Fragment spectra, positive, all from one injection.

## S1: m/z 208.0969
55.0183 3 C3H3O+
84.9597 3
136.1121 3 C9H14N+ (C2O3 lost)
162.0914 3 C10H12NO+ (CH2O2 lost)
164.1068 5 C10H14NO+ (CO2 lost)
176.0706 15 C10H10NO2+ (CH4O lost)
180.1020 3 C10H14NO2+ (CO lost)
184.9697 7
203.9386 3
208.0971 100 precursor
Annotation?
Ion C11H14NO3+, likely [M+H]+ of C11H13NO3; structure open. Elutes at 0.4 min.

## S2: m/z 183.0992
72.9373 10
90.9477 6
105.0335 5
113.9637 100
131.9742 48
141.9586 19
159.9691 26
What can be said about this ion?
Likely inorganic or metal-containing ion. Elutes at 0.9 min.

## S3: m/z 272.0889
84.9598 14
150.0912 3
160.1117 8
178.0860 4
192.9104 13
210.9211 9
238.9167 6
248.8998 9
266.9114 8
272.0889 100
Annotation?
Composition C10H19KNO5+; not identified further. Another ion of the same compound would help confirm this. Elutes at 0.7 min.

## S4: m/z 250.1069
152.1070 43 C9H14NO+ (C4H2O3 lost)
176.1066 11 C11H14NO+ (C2H2O3 lost)
178.0870 16 C10H12NO2+ (C3H4O2 lost)
188.1068 8 C12H14NO+ (CH2O3 lost)
203.9376 9
204.1013 11 C12H14NO2+ (CH2O2 lost)
226.9231 10
226.9539 12
232.9283 14
250.1069 100 precursor
Which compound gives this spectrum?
Composition C13H16NO4+; not identified further. A better scan would help confirm this. Elutes at 0.7 min.

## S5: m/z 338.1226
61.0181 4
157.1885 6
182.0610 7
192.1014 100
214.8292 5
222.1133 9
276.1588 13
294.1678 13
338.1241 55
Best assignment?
Ranked ion formulas (unconfirmed): C16H20NO7+ (52% of fragment height). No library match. Elutes at 0.6 min.

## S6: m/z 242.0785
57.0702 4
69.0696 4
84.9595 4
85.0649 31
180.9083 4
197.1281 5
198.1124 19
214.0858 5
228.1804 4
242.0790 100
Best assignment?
Ion formula probably C12H13NNaO3+. Another ion of the same compound would help confirm this. Elutes at 1.0 min.

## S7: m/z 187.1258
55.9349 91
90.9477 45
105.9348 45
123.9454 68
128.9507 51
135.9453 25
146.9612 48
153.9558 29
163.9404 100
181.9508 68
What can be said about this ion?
Likely inorganic or metal-containing ion. Elutes at 0.8 min.

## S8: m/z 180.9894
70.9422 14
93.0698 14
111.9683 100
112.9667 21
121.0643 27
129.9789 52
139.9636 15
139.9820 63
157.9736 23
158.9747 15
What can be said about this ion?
Likely inorganic or metal-containing ion. Elutes at 1.0 min.

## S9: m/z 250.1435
110.0713 5
146.0963 16 C10H12N+
173.1199 4 C12H15N+•
174.1276 11 C12H16N+ (C2H4O3 lost)
190.0863 13 C11H12NO2+ (C3H8O lost)
191.0925 4
194.9405 8
212.9514 7
218.1178 7 C13H16NO2+ (CH4O lost)
250.1436 100 precursor
What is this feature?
Ion formula probably C14H20NO3+. This spectrum alone may not be enough to confirm it. Elutes at 0.4 min.

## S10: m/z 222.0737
58.0656 26 C3H8N+
91.0540 8 C7H7+
119.0491 34 C8H7O+
135.0441 10 C8H7O2+ (CH6NNaO2 lost)
141.0545 7 C7H9O3+ (C2H4NNaO lost)
149.0233 18 C8H5O3+ (CH8NNaO lost)
163.0388 13 C9H7O3+ (H6NNaO lost)
169.0495 24 C8H9O4+ (CH4NNa lost)
178.1226 34
222.0741 100 precursor
What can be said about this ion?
Ion formula probably C9H13NNaO4+. Another ion of the same compound would help confirm this. Elutes at 0.6 min.

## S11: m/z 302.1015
102.0911 7
186.0905 13 C12H12NO+
214.0860 31 C13H12NO2+ (C3H4O3 lost)
221.0591 26 C15H9O2+ (CH7NO3 lost)
222.0626 13
223.0559 28
242.0810 18 C14H12NO3+ (C2H4O2 lost)
252.0668 10 C15H10NO3+ (CH6O2 lost)
284.0909 11 C16H14NO4+ (H2O lost)
302.1015 100 precursor
Which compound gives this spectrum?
Ion formula probably C16H16NO5+. Elutes at 0.7 min.

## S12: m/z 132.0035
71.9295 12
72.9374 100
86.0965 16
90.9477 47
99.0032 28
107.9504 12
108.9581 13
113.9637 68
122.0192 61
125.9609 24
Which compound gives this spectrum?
No formula scored well. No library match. Elutes at 0.5 min.

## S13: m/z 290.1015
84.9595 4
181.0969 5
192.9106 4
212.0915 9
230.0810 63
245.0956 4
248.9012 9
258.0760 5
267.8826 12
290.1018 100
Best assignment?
Losses from the precursor: C2H4O2 to 230.0810. Ranked ion formulas (unconfirmed): C15H16NO5+ (39% of fragment height). Top candidate: [M+H]+ of C15H15NO5. Under C15H16NO5+: assigned ions: 258.0760 C14H12NO4+, 230.0810 C13H12NO3+. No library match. Elutes at 0.5 min.

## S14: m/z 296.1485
91.0574 11
136.0752 5 C8H10NO+
232.9275 19
244.8854 16
250.1073 100 C13H16NO4+ (C2H6O lost)
250.9386 11
264.1234 32 C14H18NO4+ (CH4O lost)
281.0535 5
283.0295 7
296.1487 28 precursor
What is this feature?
Ion C15H22NO5+, likely [M+H]+ of C15H21NO5; structure open. Elutes at 0.9 min.

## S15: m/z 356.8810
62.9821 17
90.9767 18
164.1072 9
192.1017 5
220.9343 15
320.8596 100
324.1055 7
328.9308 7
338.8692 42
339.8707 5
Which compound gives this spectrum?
Likely inorganic or metal-containing ion. Elutes at 0.3 min.

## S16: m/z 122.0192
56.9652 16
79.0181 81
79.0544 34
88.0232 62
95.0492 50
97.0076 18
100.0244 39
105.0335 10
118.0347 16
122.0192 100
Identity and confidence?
No formula scored well. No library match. Elutes at 0.2 min.

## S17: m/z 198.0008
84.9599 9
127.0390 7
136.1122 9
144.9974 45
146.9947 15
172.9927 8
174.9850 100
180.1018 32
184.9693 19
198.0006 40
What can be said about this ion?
No formula scored well. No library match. Elutes at 0.3 min.

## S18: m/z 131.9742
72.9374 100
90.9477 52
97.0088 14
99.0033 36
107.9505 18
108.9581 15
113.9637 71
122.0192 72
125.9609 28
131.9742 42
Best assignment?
Probably not a sample metabolite as such: iron adduct ion, FeC2H6NO2+. Elutes at 0.8 min.

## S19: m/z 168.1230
84.9598 36
89.0597 100 C4H9O2+ (C2H9NO2 lost)
102.9702 9
107.0702 6 C4H11O3+ (C2H7NO lost)
116.9662 7
130.9818 27
133.0859 10 C6H13O3+ (H2O + NH3 lost)
144.9975 57
145.9975 5
151.0965 44 C6H15O4+ (NH3 lost)
What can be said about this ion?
Tentatively Triethylene glycol, OCCOCCOCCO (C6H14O4, [M+NH4]+). Elutes at 0.4 min.
Structure candidates for C6H14O4 [M+NH4]+, most likely first: 68% Triethylene glycol, OCCOCCOCCO | 32% other

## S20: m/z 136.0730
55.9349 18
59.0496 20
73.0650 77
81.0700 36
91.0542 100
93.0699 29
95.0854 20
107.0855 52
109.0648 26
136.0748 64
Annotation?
Low-mass fragments fit 81.0700 C6H9+, 59.0496 C3H7O+. No formula scored well. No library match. Elutes at 1.0 min.

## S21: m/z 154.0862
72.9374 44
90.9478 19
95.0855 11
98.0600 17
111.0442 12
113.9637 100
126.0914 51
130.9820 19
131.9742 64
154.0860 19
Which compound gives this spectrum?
Ion formula probably C8H12NO2+. Much of the strong signal is not assigned to this ion. Elutes at 0.9 min.

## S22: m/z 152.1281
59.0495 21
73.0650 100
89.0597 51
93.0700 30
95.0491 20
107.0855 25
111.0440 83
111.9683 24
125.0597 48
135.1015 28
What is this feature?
Tentatively 2-(2-Ethoxyethoxy)ethanol, CCOCCOCCO (C6H14O3, [M+NH4]+). Much of the strong signal is not assigned to this ion. Elutes at 0.8 min.

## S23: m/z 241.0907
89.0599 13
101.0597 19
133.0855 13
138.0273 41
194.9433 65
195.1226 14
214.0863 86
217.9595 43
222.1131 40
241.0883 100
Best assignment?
Low-mass fragments fit 89.0599 C4H9O2+. Often a marker: 89.0599 (polyethylene glycol unit); isomers are possible. No formula scored well. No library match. Elutes at 0.5 min.

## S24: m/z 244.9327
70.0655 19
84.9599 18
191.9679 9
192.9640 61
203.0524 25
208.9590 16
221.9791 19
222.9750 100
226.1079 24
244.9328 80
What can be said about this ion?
Likely inorganic or metal-containing ion. Elutes at 0.3 min.

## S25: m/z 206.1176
178.0862 29 C10H12NO2+ (C2H4 lost)
179.0898 2
206.1176 100 precursor
Which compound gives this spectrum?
Ion formula probably C12H16NO2+. Elutes at 0.5 min.

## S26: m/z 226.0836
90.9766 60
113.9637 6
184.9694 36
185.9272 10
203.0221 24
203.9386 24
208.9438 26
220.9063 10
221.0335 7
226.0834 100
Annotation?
No formula scored well. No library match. Elutes at 0.8 min.

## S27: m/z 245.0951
125.0709 5 C6H9N2O+
181.0972 100 C9H13N2O2+ (CH4OS lost)
245.0983 11 precursor
Annotation?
[M+H]+ of C10H16N2O3S; a weak lead is Cyclo(L-Pro-OMet), C[S+]([O-])CCC1NC(=O)C2CCCN2C1=O or something close to it. Likely class: Carboxylic acids and derivatives. Elutes at 0.5 min.
Structure candidates for C10H16N2O3S [M+H]+, most likely first: 62% Cyclo(L-Pro-OMet), C[S+]([O-])CCC1NC(=O)C2CCCN2C1=O | 38% other

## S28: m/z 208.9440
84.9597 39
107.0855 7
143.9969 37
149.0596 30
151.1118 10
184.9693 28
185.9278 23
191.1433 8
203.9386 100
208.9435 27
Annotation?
Likely inorganic or metal-containing ion. Elutes at 0.1 min.

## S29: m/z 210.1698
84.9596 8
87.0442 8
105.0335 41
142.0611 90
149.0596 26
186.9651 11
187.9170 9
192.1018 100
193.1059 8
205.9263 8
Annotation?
Ion formula probably C9H24NO4+. This spectrum alone may not be enough to confirm it. Much of the strong signal is not assigned to this ion. Elutes at 0.7 min.

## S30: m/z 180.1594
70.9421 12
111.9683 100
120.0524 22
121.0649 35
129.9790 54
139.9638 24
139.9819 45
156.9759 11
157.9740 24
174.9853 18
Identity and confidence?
No formula scored well. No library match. Elutes at 0.2 min.

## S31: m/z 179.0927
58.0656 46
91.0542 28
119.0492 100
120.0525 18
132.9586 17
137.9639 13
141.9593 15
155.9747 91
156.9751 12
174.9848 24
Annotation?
Composition C8H11N4O+; not identified further. A better scan would help confirm this. Elutes at 0.0 min.

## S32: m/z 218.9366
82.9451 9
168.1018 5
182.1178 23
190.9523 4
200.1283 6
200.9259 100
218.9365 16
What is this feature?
Losses from the precursor: H2O to 200.9259. Ranked ion formulas (unconfirmed): C4H6Cl2O4P+ (31% of fragment height). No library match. Elutes at 0.3 min.

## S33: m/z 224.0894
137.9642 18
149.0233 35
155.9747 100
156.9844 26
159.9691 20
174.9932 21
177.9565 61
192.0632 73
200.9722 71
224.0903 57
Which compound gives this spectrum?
Ion formula probably C9H15NNaO4+. Another ion of the same compound would help confirm this. Much of the strong signal is not assigned to this ion. Elutes at 0.5 min.

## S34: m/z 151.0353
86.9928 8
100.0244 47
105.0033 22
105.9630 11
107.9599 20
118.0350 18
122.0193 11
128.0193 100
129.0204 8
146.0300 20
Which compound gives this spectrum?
Probably not a sample metabolite as such: magnesium adduct ion, MgC5H7N2O2+. Elutes at 0.2 min.

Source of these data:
MS platform: Q Exactive
Study design: Human stool samples were stored either dry or in buffer to optimise fecal metabolomics sample handling. Paired samples from the same specimens were compared between the two storage conditions, alongside blanks, washes and standard mixes.
Preparation in this study: Fecal samples (200 mg in 1 ml) extracted and analysed by C18 reversed-phase UHPLC on a Thermo Q Exactive in positive mode.
Sample: method: C18 RP UHPLC positive, Q Exactive; run type: standard; material: standard mix
Project: Neurogerm Core buffer-stored samples.
Accession: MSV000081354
